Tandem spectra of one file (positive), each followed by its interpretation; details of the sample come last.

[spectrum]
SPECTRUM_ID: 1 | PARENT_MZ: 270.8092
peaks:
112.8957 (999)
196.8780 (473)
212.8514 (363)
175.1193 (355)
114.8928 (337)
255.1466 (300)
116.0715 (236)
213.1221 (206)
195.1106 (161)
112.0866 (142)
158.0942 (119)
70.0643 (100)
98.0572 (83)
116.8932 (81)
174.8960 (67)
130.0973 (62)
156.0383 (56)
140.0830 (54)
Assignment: Reads as inorganic or metal-containing ion. Confidence 0.80. Eluted at 15 s.

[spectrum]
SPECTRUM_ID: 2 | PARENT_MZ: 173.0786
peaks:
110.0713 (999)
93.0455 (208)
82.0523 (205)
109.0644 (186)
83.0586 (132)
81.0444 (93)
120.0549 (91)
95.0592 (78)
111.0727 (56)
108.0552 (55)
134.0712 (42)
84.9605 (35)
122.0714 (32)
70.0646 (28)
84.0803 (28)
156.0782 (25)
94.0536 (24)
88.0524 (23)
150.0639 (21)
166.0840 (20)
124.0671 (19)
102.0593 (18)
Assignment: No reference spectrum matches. No confident formula. Low-mass fragments fit 120.0549 C6H6N3+, 108.0552 C5H6N3+, 81.0444 C4H5N2+. Eluted at 12 s.

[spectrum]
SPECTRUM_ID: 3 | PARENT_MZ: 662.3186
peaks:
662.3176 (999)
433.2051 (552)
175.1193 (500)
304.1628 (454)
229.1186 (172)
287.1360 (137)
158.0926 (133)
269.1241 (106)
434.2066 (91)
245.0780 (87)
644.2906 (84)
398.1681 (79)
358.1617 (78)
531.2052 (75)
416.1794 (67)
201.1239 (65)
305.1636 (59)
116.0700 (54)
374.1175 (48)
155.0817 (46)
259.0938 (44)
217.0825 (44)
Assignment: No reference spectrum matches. No confident formula. Low-mass fragments fit 116.0700 C5H10NO2+. Eluted at 34 s.

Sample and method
Organism or sample type: Homo sapiens
Instrument: maXis
Extract: methanol
Material: saliva
Time: time point 6
Study: SEED - Saliva Metabolomics
Keywords: SEED, Saliva
